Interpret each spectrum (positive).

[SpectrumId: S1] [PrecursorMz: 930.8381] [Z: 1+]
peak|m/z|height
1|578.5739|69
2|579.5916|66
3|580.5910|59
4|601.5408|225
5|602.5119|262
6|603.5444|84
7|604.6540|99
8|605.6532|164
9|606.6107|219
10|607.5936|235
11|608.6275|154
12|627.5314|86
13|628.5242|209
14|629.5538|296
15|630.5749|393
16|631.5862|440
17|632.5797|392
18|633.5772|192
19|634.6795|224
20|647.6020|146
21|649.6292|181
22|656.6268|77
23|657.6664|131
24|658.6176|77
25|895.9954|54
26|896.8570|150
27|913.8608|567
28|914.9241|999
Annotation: Ion formula C59H110NO6+; adduct and structure open. What was isolated is the M+2 isotope of that ion. Observed at 28.3 min.

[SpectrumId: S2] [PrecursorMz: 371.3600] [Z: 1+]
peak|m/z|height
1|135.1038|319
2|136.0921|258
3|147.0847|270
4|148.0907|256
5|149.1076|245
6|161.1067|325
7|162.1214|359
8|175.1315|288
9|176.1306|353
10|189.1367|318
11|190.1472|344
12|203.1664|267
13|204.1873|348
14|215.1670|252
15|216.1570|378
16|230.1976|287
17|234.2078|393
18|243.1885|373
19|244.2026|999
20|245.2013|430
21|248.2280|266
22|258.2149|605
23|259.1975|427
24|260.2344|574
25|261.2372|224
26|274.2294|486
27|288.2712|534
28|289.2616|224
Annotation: Low-mass fragments fit 161.1067 C10H13N2+, 149.1076 C9H13N2+. Observed at 28.4 min.

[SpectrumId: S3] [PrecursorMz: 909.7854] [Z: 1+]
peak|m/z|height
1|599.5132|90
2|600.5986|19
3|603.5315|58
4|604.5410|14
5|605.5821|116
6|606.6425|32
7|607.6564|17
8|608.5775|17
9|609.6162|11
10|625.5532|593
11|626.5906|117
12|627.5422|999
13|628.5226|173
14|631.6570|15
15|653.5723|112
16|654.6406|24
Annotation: Ion formula C57H106NaO6+; adduct and structure open. This scan alone may not settle the call. Observed at 28.6 min.

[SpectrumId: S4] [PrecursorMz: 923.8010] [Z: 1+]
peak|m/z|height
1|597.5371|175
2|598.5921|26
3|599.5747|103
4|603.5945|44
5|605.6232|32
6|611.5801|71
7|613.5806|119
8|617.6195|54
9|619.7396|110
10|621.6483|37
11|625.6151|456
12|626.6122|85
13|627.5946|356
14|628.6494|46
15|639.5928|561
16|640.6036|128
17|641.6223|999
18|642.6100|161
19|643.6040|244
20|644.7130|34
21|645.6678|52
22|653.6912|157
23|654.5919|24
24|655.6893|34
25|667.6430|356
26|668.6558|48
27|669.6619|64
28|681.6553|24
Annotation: Best ion formula, uncertain: C60H107O6+. This scan alone may not settle the call. Observed at 29.0 min.

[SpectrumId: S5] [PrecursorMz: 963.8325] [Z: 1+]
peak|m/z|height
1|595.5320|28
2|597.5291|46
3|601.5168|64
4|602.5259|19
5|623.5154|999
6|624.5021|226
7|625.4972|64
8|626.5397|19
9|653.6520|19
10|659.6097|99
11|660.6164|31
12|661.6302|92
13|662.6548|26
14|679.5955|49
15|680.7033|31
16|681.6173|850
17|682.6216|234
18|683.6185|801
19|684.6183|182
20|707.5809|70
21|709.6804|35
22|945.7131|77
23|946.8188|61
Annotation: Ion formula C61H112NaO6+; adduct and structure open. Likely class: Glycerolipids. This scan alone may not settle the call. Observed at 29.3 min.

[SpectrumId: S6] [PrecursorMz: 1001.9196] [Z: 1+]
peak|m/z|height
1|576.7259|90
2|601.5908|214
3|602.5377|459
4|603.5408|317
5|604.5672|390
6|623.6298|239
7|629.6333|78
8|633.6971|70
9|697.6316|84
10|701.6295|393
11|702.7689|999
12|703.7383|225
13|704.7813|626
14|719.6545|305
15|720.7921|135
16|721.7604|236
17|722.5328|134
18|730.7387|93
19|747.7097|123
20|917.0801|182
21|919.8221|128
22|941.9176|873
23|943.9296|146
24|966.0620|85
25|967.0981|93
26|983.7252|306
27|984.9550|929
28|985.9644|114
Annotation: Best ion formula, uncertain: C63H121N2O6+. Another ion of the same compound would help confirm this. Observed at 29.9 min.

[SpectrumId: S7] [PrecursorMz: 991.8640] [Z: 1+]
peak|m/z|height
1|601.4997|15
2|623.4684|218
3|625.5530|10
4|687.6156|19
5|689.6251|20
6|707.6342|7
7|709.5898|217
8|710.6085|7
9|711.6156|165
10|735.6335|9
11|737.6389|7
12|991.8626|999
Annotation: Ion formula C63H116NaO6+; adduct and structure open. Another ion of the same compound would help confirm this. Observed at 30.1 min.

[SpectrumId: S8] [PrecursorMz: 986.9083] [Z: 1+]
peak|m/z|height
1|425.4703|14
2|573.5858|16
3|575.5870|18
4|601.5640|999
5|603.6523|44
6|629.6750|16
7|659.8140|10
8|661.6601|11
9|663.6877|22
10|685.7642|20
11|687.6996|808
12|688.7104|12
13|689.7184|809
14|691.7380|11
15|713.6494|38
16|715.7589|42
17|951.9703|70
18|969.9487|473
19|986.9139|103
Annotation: Best ion formula, uncertain: C63H120NO6+. This scan alone may not settle the call. Observed at 30.1 min.

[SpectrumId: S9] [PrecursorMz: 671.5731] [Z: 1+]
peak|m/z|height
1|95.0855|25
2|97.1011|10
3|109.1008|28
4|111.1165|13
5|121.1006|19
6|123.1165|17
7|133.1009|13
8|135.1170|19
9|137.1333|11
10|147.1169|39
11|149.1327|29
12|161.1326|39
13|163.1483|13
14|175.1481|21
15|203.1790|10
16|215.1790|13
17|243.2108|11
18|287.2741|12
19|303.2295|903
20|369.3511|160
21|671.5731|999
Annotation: Peaks explained: 369.3511 C27H45+, 303.2295 C18H32NaO2+, 161.1326 C12H17+, 147.1169 C11H15+. A weak lead: CE 18:2, C45H76O2, [M+Na]+. Observed at 30.3 min.

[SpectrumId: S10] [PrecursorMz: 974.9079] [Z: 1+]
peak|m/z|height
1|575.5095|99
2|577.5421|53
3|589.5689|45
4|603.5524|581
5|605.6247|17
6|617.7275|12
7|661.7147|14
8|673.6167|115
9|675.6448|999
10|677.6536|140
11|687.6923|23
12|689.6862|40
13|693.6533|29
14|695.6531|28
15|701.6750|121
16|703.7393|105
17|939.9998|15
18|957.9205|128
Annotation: Ion formula C62H120NO6+; adduct and structure open. Observed at 30.4 min.

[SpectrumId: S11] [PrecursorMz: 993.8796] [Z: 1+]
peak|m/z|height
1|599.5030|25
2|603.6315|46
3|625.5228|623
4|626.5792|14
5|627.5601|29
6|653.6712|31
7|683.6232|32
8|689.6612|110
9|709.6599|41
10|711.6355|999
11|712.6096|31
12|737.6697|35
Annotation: Ion formula C63H118NaO6+; adduct and structure open. This scan alone may not settle the call. Observed at 30.7 min.

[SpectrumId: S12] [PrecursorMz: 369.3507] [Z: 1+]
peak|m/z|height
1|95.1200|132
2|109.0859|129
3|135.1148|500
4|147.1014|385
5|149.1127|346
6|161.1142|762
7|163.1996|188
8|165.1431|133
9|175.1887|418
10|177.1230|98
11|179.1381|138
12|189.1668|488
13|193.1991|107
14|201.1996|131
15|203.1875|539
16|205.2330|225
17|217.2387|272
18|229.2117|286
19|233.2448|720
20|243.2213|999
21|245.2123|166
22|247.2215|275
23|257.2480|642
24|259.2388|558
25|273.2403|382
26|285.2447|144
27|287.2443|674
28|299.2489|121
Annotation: Ion formula C27H45+; adduct and structure open. This scan alone may not settle the call. Some main peaks are unassigned, so the spectrum may be mixed. Observed at 30.8 min.

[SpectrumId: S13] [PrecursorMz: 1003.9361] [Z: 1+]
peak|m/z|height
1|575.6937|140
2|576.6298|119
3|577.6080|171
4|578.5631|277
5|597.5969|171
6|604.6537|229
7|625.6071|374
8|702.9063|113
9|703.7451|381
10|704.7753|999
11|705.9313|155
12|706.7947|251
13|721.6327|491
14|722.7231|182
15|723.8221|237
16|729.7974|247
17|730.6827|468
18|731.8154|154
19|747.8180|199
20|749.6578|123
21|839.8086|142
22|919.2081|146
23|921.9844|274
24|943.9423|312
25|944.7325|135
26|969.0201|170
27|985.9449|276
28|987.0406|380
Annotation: Best ion formula, uncertain: C63H123N2O6+. Another ion of the same compound would help confirm this. Observed at 30.8 min.

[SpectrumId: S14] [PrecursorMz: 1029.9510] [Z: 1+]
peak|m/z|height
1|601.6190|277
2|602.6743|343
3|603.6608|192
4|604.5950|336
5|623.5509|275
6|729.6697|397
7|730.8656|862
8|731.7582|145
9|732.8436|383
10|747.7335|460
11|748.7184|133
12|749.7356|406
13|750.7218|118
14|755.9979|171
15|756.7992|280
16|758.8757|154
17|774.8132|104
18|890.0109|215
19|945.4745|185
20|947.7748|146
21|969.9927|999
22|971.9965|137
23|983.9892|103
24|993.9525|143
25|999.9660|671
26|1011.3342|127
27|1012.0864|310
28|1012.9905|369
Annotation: Best ion formula, uncertain: C65H125N2O6+. Another ion of the same compound would help confirm this. Observed at 30.9 min.

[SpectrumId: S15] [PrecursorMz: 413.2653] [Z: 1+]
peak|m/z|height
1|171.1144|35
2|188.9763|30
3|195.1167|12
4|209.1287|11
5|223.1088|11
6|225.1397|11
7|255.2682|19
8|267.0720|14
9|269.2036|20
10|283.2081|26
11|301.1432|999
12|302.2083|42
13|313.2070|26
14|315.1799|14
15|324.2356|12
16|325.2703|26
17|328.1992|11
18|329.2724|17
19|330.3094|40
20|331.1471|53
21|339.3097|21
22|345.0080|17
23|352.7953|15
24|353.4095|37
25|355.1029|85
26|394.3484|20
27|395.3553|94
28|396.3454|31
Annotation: Best ion formula, uncertain: C24H38NaO4+. Observed at 31.0 min.

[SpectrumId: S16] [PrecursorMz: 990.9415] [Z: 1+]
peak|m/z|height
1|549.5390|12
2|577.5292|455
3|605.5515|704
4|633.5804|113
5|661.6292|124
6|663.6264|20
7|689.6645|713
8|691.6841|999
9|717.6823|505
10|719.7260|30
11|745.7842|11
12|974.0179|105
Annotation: Ion formula C63H124NO6+; adduct and structure open. This scan alone may not settle the call. Observed at 31.7 min.

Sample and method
Acquired on: LTQ Velos ETD
Study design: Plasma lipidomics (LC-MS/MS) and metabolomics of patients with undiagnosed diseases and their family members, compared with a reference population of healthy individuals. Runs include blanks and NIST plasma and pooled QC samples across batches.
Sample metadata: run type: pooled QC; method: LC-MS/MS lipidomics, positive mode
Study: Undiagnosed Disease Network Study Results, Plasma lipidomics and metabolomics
